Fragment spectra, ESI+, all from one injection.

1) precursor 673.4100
673.4079,100 "precursor"
314.2770,58
313.2733,46 "C19H37O3+"
615.3660,15 "C34H51N2O8+"
331.2845,14 "C19H39O4+"
247.1304,14 "C10H19N2O5+"
95.0857,12 "C7H11+"
239.2376,10 "C16H31O+"
332.2877,10
109.0265,6
91.0390,5 "C3H7O3+"
655.3998,5 "C37H55N2O8+"
163.0605,5 "C6H11O5+"
145.0495,4 "C6H9O4+"
97.0287,4 "C5H5O2+"
81.0701,4 "C6H9+"
83.0858,4 "C6H11+"
240.2414,4
85.0287,3 "C4H5O2+"
97.1017,3 "C7H13+"
383.2165,3 "C19H31N2O6+"
85.1013,3 "C6H13+"
201.9741,3
204.1137,3
184.9279,3
98.8803,2
ID: Best ion formula, uncertain: C37H57N2O9+. This scan alone may not settle the call. Retention 304 s.
Candidates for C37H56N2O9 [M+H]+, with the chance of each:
  CCC(C)C(NC(=O)CCCCCNC(=O)CCC(=O)OCC(=O)C1(O)CCC2C3CCC4=CC(=O)CCC4(C)C3CCC21C)C(=O)O 23%
  none of these 77%

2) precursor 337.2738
337.2739,100 "precursor"
81.0701,57 "C6H9+"
95.0857,52 "C7H11+"
109.1013,25 "C8H13+"
83.0858,22 "C6H11+"
93.0700,16 "C7H9+"
97.1013,13 "C7H13+"
79.0545,13 "C6H7+"
107.0857,12 "C8H11+"
123.1169,12 "C9H15+"
121.1013,12 "C9H13+"
133.1013,10 "C10H13+"
91.0544,9 "C7H7+"
147.1168,9 "C11H15+"
119.0856,8 "C9H11+"
105.0700,7 "C8H9+"
135.1168,7 "C10H15+"
263.2374,6 "C18H31O+"
161.1329,5 "C12H17+"
97.0648,5 "C6H9O+"
133.0648,5 "C9H9O+"
163.1485,5 "C12H19+"
149.1325,5 "C11H17+"
137.1327,5 "C10H17+"
175.1488,4 "C13H19+"
245.2266,4 "C18H29+"
111.0808,3 "C7H11O+"
111.1173,2 "C8H15+"
ID: Tentatively the lipid MG 18:2 (C21H38O4, [M+H-H2O]+). Retention 309 s.

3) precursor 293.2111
149.0963,100 "C10H13O+"
275.2006,80 "C18H27O2+"
107.0856,66 "C8H11+"
79.0545,54 "C6H7+"
93.0700,41 "C7H9+"
133.1013,34 "C10H13+"
125.0962,33 "C8H13O+"
119.0857,32 "C9H11+"
105.0700,31 "C8H9+"
147.1169,26 "C11H15+"
121.1013,26 "C9H13+"
81.0701,25 "C6H9+"
109.1013,24 "C8H13+"
97.1013,22 "C7H13+"
91.0543,21 "C7H7+"
107.0492,20 "C7H7O+"
257.1901,19 "C18H25O+"
83.0493,17 "C5H7O+"
95.0856,15 "C7H11+"
131.0856,15 "C10H11+"
135.0806,14 "C9H11O+"
189.1125,13
159.1170,13 "C12H15+"
145.1013,13 "C11H13+"
229.1953,12 "C17H25+"
83.0857,12 "C6H11+"
161.1325,10 "C12H17+"
117.0701,9 "C9H9+"
ID: Tentatively the lipid FA 18:4;O (C18H28O3, [M+H]+). Retention 309 s.

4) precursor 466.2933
337.2740,100 "C21H37O3+"
169.0263,23 "C4H10O5P+"
112.9999,16 "CH6O4P+"
81.0701,15 "C6H9+"
95.0857,13 "C7H11+"
109.1013,8 "C8H13+"
83.0857,6 "C6H11+"
93.0700,5 "C7H9+"
133.1013,4
123.1170,4
121.1013,4
97.1014,4
263.2372,4
107.0856,3
ID: Tentatively CCCCCC=CCC=CCCCCCCCC(=O)OCC(O)COP(=O)(O)OC or a related isomer (C22H41O7P, [M+NH4]+). Retention 309 s.
Candidates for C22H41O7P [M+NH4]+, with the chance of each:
  CCCCCC=CCC=CCCCCCCCC(=O)OCC(O)COP(=O)(O)OC 52%
  CCCCCC=CCC=CCCCCCCCC(=O)OC(CO)COP(=O)(O)OC (in silico) 4%
  none of these 44%

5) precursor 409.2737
221.1539,100 "C14H21O2+"
105.0700,65 "C8H9+"
119.0858,64 "C9H11+"
145.1014,60 "C11H13+"
165.0912,59 "C10H13O2+"
95.0492,54 "C6H7O+"
93.0701,46 "C7H9+"
131.0856,33 "C10H11+"
107.0856,32 "C8H11+"
409.2708,32 "precursor"
133.1013,30 "C10H13+"
95.0856,29 "C7H11+"
159.1171,29 "C12H15+"
157.1015,28 "C12H13+"
81.0703,28 "C6H9+"
151.0756,28 "C9H11O2+"
147.1170,27 "C11H15+"
171.1171,27 "C13H15+"
203.1432,26 "C14H19O+"
143.0855,25 "C11H11+"
169.1021,25 "C13H13+"
147.0804,25 "C10H11O+"
121.0648,22 "C8H9O+"
121.1011,21 "C9H13+"
173.1325,19 "C13H17+"
91.0544,18 "C7H7+"
109.0652,15 "C7H9O+"
183.1167,15 "C14H15+"
ID: Likely formula C27H36O3 ([M+H]+, ion C27H37O3+). Retention 303 s.
Candidates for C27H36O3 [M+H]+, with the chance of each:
  Apo-10'-violaxanthal, CC(C=CC=O)=CC=CC=C(C)C=CC=C(C)C=CC12OC1(C)CC(O)CC2(C)C 23%
  CC(C=CC=O)=CC=CC=C(C)C=CC=C(C)C1C=C2C(C)(C)CC(O)CC2(C)O1 (in silico) 5%
  CC(=O)CCCC(C)(C)C(=O)C=CC(C)=CC=CC(C)=CC=CC=C(C)C=CC=O 3%
  none of these 69%

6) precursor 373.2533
105.0700,100 "C8H9+"
119.0857,99 "C9H11+"
157.1015,92 "C12H13+"
145.1013,79 "C11H13+"
133.1012,74 "C10H13+"
143.0856,71 "C11H11+"
93.0700,64 "C7H9+"
81.0701,58 "C6H9+"
373.2538,57 "precursor"
95.0493,53 "C6H7O+"
131.0856,47 "C10H11+"
169.1014,47 "C13H13+"
207.1169,46 "C16H15+"
197.1328,45 "C15H17+"
171.1169,43 "C13H15+"
195.1172,42 "C15H15+"
95.0856,41 "C7H11+"
107.0856,40 "C8H11+"
209.1326,40 "C16H17+"
91.0544,38 "C7H7+"
121.1012,38 "C9H13+"
159.1173,36 "C12H15+"
173.1326,35 "C13H17+"
221.1330,34 "C17H17+"
183.1169,34 "C14H15+"
249.1639,31 "C19H21+"
235.1482,30 "C18H19+"
79.0545,30 "C6H7+"
ID: Best ion formula, uncertain: C27H33O+. Another ion of the same compound would help confirm this. Retention 308 s.

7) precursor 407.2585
95.0493,100 "C6H7O+"
97.0649,83 "C6H9O+"
298.1927,80 "C20H26O2+•"
107.0857,72 "C8H11+"
157.1015,72 "C12H13+"
407.2582,68 "precursor"
105.0700,57 "C8H9+"
95.0857,54 "C7H11+"
145.1012,53 "C11H13+"
83.0858,53 "C6H11+"
113.0963,51 "C7H13O+"
171.1170,51 "C13H15+"
93.0701,50 "C7H9+"
119.0857,48 "C9H11+"
139.1119,46 "C9H15O+"
143.0857,46 "C11H11+"
211.1484,41 "C16H19+"
169.1013,38 "C13H13+"
239.1433,34 "C17H19O+"
209.1327,32 "C16H17+"
221.1326,31 "C17H17+"
155.1067,30 "C9H15O2+"
181.1222,29 "C11H17O2+"
133.1013,29 "C10H13+"
131.0856,29 "C10H11+"
183.1169,27 "C14H15+"
123.0805,26 "C8H11O+"
195.1169,26 "C15H15+"
ID: Best ion formula, uncertain: C27H35O3+. Retention 312 s.

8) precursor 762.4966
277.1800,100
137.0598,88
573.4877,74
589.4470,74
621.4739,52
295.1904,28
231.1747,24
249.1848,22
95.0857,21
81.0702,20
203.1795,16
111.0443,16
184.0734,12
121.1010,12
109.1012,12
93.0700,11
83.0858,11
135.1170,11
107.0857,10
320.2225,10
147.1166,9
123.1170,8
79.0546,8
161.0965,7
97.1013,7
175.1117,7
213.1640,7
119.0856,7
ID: By mass alone: 147.1166 C11H15+, 135.1170 C10H15+, 123.1170 C9H15+, 121.1010 C9H13+, 119.0856 C9H11+, 111.0443 C6H7O2+, 109.1012 C8H13+, 107.0857 C8H11+, 97.1013 C7H13+, 95.0857 C7H11+, 93.0700 C7H9+, 83.0858 C6H11+, 81.0702 C6H9+, 79.0546 C6H7+. No formula scored well. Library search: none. Retention 311 s.

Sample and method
Organism: Cucumis melo (melon)
Mass spectrometer: Q Exactive
Sample metadata: treatment: Bacillus subtilis 3610 alone; time: 5 days; material: leaves
Project: bacterized leaves
MassIVE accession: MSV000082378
